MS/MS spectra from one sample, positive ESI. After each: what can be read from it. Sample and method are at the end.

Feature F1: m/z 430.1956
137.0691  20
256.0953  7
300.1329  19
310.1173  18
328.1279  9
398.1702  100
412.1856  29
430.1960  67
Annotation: Neutral losses: H2O to 412.1856, CH4O to 398.1702. Ranked ion formulas (unconfirmed): C20H29N3NaO6+ 0.24. tR 202 s.

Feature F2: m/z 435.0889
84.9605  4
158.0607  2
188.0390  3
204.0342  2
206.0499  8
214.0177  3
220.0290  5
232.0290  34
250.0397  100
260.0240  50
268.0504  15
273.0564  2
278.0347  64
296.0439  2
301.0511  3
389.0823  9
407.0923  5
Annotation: Ranked ion formulas (unconfirmed): C19H19N2O8S+ 0.24. tR 198 s.

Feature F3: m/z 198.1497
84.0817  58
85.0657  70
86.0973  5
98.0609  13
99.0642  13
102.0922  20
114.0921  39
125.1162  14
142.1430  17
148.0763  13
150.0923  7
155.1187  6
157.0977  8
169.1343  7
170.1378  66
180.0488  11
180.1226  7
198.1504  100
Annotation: C11H20NO2+; most likely C11H19NO2 as [M+H]+. No structure assigned. Confidence 0.82. tR 194 s.
Assigned peaks: 84.0817 C5H10N+; 85.0657 C5H9O+; 86.0973 C5H12N+; 98.0609 C5H8NO+; 102.0922 C5H12NO+; 114.0921 C6H12NO+; 150.0923 C9H12NO+; 198.1504 C11H20NO2+ precursor

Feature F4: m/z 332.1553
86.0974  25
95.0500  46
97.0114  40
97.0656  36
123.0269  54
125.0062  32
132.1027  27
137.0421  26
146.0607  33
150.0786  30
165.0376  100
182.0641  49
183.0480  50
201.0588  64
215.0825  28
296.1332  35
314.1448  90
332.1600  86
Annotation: Neutral losses: H2O to 314.1448, 2 H2O to 296.1332. Ranked ion formulas (unconfirmed): C15H26NO5S+ 0.57. If right, neutral C15H25NO5S, [M+H]+. If C15H26NO5S+: fragment formulas: 314.1448 C15H24NO4S+, 296.1332 C15H22NO3S+, 201.0588 C9H13O3S+, 183.0480 C9H11O2S+, 182.0641 C9H12NOS+, 165.0376 C9H9OS+, 146.0607 C9H8NO+, 137.0421 C8H9S+, 132.1027 C6H14NO2+, 125.0062 C6H5OS+, 123.0269 C7H7S+, 97.0656 C6H9O+, 97.0114 C5H5S+, 95.0500 C6H7O+, 86.0974 C5H12N+. tR 195 s.

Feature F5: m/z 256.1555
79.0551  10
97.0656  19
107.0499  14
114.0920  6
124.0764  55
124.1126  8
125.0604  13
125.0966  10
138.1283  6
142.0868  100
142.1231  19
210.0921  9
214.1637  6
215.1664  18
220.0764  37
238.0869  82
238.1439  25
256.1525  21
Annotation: C13H22NO4+; most likely C13H21NO4 as [M+H]+. No structure assigned. Confidence 0.84. tR 207 s.
Assigned peaks: 79.0551 C6H7+; 97.0656 C6H9O+; 107.0499 C7H7O+; 114.0920 C6H12NO+; 124.0764 C7H10NO+; 124.1126 C8H14N+; 125.0604 C7H9O2+; 125.0966 C8H13O+; 138.1283 C9H16N+; 142.0868 C7H12NO2+; 142.1231 C8H16NO+

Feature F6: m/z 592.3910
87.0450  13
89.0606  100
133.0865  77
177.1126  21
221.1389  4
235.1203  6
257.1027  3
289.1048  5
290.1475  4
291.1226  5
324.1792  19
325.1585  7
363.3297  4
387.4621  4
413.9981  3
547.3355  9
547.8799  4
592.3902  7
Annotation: C26H58NO13+; most likely C26H54O13 as [M+NH4]+. No structure assigned. Confidence 0.74. tR 194 s.
Candidates for C26H54O13 [M+NH4]+, with the chance of each: 30% CCOCCOCCOCCOCCOCCOCCOCCOCCOCCOCCOCCOCCO; 5% OCCOCCOCCOCCOCCOCCCCOCCOCCOCCOCCOCCOCCO; 65% not listed
Assigned peaks: 87.0450 C4H7O2+; 89.0606 C4H9O2+; 133.0865 C6H13O3+; 177.1126 C8H17O4+; 221.1389 C10H21O5+; 547.3355 C24H51O13+; 592.3902 C26H58NO13+ precursor

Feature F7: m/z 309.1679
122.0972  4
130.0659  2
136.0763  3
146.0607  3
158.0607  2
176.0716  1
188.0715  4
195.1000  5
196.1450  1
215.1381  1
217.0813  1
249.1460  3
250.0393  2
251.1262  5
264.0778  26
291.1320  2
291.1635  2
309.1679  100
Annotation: Neutral losses: C2H4O2 to 249.1460. Fragments with one fitting formula: 136.0763 C8H10NO+, 130.0659 C9H8N+, 122.0972 C8H12N+. tR 197 s.

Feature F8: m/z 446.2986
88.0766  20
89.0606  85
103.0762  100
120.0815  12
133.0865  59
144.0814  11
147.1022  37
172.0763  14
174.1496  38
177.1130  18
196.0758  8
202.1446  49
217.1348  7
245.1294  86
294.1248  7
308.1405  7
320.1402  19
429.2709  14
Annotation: Best ion formula, uncertain: C19H44NO10+. Confidence 0.58. tR 194 s.
Assigned peaks: 89.0606 C4H9O2+; 103.0762 C5H11O2+; 133.0865 C6H13O3+; 147.1022 C7H15O3+; 172.0763 C11H10NO+; 174.1496 C9H20NO2+; 177.1130 C8H17O4+; 202.1446 C10H20NO3+; 429.2709 C19H41O10+

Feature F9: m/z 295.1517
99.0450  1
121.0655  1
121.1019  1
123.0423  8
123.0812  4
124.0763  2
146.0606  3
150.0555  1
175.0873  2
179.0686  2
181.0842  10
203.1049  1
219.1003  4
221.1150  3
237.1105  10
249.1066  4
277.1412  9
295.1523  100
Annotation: Neutral losses: H2O to 277.1412. Fragments with one fitting formula: 124.0763 C7H10NO+, 123.0812 C8H11O+, 121.1019 C9H13+, 99.0450 C5H7O2+. Ranked ion formulas (unconfirmed): C12H27N2O2S2+ 0.09. tR 205 s.

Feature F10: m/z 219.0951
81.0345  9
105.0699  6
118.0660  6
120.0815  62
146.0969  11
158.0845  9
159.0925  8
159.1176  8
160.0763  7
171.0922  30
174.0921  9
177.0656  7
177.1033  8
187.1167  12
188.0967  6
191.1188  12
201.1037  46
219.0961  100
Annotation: Neutral losses: CH4S to 171.0922. Fragments with one fitting formula: 171.0922 C11H11N2+, 159.1176 C12H15+, 159.0925 C10H11N2+, 146.0969 C10H12N+, 120.0815 C8H10N+, 118.0660 C8H8N+, 105.0699 C8H9+. Possible markers: 120.0815 (phenylalanine immonium). tR 196 s.

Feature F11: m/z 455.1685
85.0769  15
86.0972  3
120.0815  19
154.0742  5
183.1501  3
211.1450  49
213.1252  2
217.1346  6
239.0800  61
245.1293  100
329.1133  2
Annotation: Best ion formula, uncertain: C24H24N4NaO4+. Confidence 0.58. tR 204 s.
Assigned peaks: 85.0769 C4H9N2+; 120.0815 C8H10N+; 217.1346 C13H17N2O+; 239.0800 C12H12N2NaO2+; 245.1293 C14H17N2O2+

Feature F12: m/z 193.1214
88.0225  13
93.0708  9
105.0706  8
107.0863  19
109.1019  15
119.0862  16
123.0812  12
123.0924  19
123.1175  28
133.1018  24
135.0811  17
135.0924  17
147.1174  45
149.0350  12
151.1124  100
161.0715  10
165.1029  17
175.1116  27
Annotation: Neutral losses: H2O to 175.1116. Fragments with one fitting formula: 165.1029 C9H13N2O+, 151.1124 C10H15O+, 147.1174 C11H15+, 135.0924 C8H11N2+, 135.0811 C9H11O+, 133.1018 C10H13+, 123.1175 C9H15+, 123.0924 C7H11N2+, 123.0812 C8H11O+, 119.0862 C9H11+, 109.1019 C8H13+, 107.0863 C8H11+, 105.0706 C8H9+, 93.0708 C7H9+. tR 201 s.

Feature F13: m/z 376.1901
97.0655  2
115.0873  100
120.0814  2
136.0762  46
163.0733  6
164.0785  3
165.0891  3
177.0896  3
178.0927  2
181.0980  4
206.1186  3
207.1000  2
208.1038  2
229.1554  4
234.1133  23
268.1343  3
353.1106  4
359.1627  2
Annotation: Fragments with one fitting formula: 136.0762 C8H10NO+, 115.0873 C5H11N2O+. Possible markers: 136.0762 (tyrosine immonium). tR 205 s.

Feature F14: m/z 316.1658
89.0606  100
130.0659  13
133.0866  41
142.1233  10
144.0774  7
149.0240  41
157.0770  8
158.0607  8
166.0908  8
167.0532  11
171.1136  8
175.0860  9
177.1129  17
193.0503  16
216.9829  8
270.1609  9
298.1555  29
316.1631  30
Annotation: Neutral losses: H2O to 298.1555. Fragments with one fitting formula: 171.1136 C8H15N2O2+, 157.0770 C10H9N2+, 144.0774 C5H10N3O2+, 142.1233 C8H16NO+, 133.0866 C6H13O3+, 130.0659 C9H8N+, 89.0606 C4H9O2+. Possible markers: 133.0866 (polyethylene glycol unit), 89.0606 (polyethylene glycol unit). tR 198 s.

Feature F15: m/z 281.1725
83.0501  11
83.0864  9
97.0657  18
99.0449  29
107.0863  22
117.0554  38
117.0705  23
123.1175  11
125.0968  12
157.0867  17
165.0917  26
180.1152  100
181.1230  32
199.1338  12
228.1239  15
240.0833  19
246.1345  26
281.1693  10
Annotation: Neutral losses: H2O + NH3 to 246.1345. Fragments with one fitting formula: 157.0867 C8H13O3+, 125.0968 C8H13O+, 123.1175 C9H15+, 117.0554 C5H9O3+, 99.0449 C5H7O2+, 97.0657 C6H9O+, 83.0864 C6H11+, 83.0501 C5H7O+. Ranked ion formulas (unconfirmed): C11H25N2O6+ 0.46. tR 202 s.

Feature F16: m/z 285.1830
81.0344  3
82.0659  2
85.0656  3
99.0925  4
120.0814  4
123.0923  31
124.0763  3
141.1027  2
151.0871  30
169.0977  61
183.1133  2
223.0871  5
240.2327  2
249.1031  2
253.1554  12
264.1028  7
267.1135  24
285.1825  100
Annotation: Fragments with one fitting formula: 169.0977 C8H13N2O2+, 151.0871 C8H11N2O+, 124.0763 C7H10NO+, 123.0923 C7H11N2+, 120.0814 C8H10N+, 99.0925 C5H11N2+. tR 190 s.

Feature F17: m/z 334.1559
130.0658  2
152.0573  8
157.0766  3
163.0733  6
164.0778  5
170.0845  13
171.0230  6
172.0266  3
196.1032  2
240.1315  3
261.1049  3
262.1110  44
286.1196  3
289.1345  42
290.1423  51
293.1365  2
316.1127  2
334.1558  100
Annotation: Best ion formula, uncertain: C20H20N3O2+. Confidence 0.60. tR 201 s.
Candidates for C20H19N3O2 [M+H]+, with the chance of each: 7% COc1ccc2[nH]c3c(c2c1)CCNC31C(=O)N(C)c2ccccc21; 5% 1-(4-ethylphenyl)-1-(4-pyridin-4-yloxyphenyl)urea, CCc1ccc(N(C(N)=O)c2ccc(Oc3ccncc3)cc2)cc1; 88% not listed
Assigned peaks: 157.0766 C10H9N2+; 170.0845 C11H10N2+•; 262.1110 C17H14N2O+•; 289.1345 C19H17N2O+; 290.1423 C19H18N2O+•; 334.1558 C20H20N3O2+ precursor

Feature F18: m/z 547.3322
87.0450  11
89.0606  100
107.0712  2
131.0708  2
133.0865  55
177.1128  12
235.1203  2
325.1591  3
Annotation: [M+H]+ of C24H50O13, probably dodecaethylene glycol, OCCOCCOCCOCCOCCOCCOCCOCCOCCOCCOCCOCCO. Confidence 0.84. tR 194 s.
Candidates for C24H50O13 [M+H]+, with the chance of each: 84% dodecaethylene glycol, OCCOCCOCCOCCOCCOCCOCCOCCOCCOCCOCCOCCO; 16% not listed
Assigned peaks: 87.0450 C4H7O2+; 89.0606 C4H9O2+ (*CCOCCO); 133.0865 C6H13O3+ (*CCOCCOCCO); 177.1128 C8H17O4+ (*CCOCCOCCOCCO)

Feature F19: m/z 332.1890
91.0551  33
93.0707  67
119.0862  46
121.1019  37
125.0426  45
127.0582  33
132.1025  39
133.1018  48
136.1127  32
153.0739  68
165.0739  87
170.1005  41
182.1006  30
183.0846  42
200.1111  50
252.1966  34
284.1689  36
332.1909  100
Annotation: Ranked ion formulas (unconfirmed): C16H30NO4S+ 0.79. If right, neutral C16H29NO4S, [M+H]+. If C16H30NO4S+: fragments: 284.1689 C15H26NO2S+, 252.1966 C15H26NO2+, 200.1111 C10H18NOS+, 183.0846 C10H15OS+, 182.1006 C10H16NS+, 170.1005 C9H16NS+, 165.0739 C10H13S+, 153.0739 C9H13S+, 136.1127 C9H14N+, 133.1018 C10H13+, 132.1025 C6H14NO2+, 127.0582 C7H11S+, 125.0426 C7H9S+, 121.1019 C9H13+, 119.0862 C9H11+, 93.0707 C7H9+, 91.0551 C7H7+. tR 202 s.

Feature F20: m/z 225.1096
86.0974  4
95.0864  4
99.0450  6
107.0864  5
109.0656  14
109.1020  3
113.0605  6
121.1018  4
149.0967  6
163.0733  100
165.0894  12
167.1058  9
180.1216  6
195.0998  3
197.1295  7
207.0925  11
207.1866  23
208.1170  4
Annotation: Neutral losses: C2H4O2 to 165.0894. Fragments with one fitting formula: 113.0605 C6H9O2+, 99.0450 C5H7O2+. tR 201 s.

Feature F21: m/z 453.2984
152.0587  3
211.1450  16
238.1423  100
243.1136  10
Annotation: Ranked ion formulas (unconfirmed): C24H41N2O6+ 0.21. tR 194 s.

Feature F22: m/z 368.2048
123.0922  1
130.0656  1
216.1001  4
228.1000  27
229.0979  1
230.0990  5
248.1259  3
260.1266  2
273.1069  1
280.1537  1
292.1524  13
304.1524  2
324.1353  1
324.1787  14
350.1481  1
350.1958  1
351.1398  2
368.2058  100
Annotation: Ranked ion formulas (unconfirmed): C14H30N3O8+ 0.60. If right, neutral C14H29N3O8, [M+H]+. If C14H30N3O8+: assigned ions: 324.1787 C12H26N3O7+, 304.1524 C12H22N3O6+, 292.1524 C11H22N3O6+, 248.1259 C9H18N3O5+, 230.0990 C5H16N3O7+. tR 208 s.

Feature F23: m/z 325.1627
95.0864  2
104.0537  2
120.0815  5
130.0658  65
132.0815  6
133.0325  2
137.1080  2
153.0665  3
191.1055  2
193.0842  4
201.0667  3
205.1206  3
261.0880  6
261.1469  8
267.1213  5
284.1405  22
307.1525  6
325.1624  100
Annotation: Best ion formula, uncertain: C13H21N6O4+. Confidence 0.58. tR 200 s.
Assigned peaks: 120.0815 C8H10N+; 130.0658 C9H8N+; 132.0815 C9H10N+; 153.0665 C7H9N2O2+; 193.0842 C7H9N6O+; 201.0667 C11H9N2O2+; 205.1206 C9H13N6+; 261.1469 C12H17N6O+; 267.1213 C10H15N6O3+; 307.1525 C13H19N6O3+; 325.1624 C13H21N6O4+ precursor

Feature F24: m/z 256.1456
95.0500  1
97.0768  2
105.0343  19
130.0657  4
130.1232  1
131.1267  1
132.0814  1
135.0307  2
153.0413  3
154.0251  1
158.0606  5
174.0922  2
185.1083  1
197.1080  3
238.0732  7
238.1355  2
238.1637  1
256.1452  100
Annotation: C15H18N3O+; most likely C15H17N3O as [M+H]+. No structure assigned. Confidence 0.79. tR 196 s.
Assigned peaks: 95.0500 C6H7O+; 97.0768 C5H9N2+; 105.0343 C7H5O+; 130.0657 C9H8N+; 132.0814 C9H10N+; 158.0606 C10H8NO+; 174.0922 C11H12NO+; 185.1083 C12H13N2+; 197.1080 C13H13N2+; 238.1355 C15H16N3+; 256.1452 C15H18N3O+ precursor

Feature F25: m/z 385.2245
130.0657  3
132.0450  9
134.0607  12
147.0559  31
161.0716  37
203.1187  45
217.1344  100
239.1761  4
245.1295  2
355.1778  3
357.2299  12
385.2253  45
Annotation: Best ion formula, uncertain: C21H29N4O3+. Confidence 0.66. tR 200 s.
Assigned peaks: 132.0450 C8H6NO+; 134.0607 C8H8NO+; 147.0559 C8H7N2O+; 161.0716 C9H9N2O+; 203.1187 C12H15N2O+; 217.1344 C13H17N2O+; 357.2299 C20H29N4O2+; 385.2253 C21H29N4O3+ precursor

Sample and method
Listed for the study as a whole: Epicoccum, Bacillus
Instrument: Q Exactive
Preparation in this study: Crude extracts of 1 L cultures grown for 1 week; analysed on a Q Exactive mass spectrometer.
Run details: time: 1 week; material: crude extract of culture
Title: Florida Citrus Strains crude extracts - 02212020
